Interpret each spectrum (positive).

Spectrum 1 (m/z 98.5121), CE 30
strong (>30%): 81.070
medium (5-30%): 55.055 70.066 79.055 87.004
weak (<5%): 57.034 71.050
Formula: undetermined. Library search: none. The spectrum may be mixed. Observed at 8.7 min.

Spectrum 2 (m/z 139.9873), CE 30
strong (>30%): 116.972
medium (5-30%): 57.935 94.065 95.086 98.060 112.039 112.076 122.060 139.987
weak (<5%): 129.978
Formula: undetermined. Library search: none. Observed at 8.7 min.

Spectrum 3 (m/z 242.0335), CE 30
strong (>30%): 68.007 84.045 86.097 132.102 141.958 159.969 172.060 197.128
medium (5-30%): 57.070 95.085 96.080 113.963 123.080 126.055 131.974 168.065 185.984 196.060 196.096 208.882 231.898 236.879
Fragments with one fitting formula: 126.055 C6H8NO2+, 86.097 C5H12N+, 84.045 C4H6NO+, 57.070 C4H9+. Formula: undetermined. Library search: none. Observed at 8.7 min.

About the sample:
Organism: Homo sapiens
Material: colorectal cancer cells
Treatment: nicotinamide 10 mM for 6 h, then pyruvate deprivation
Method: positive mode, HSS T3 reversed phase
Genotype: SIRT3 knockdown (shSIRT3)
Time: 72 h pyruvate deprivation
Strain: RKO
Study: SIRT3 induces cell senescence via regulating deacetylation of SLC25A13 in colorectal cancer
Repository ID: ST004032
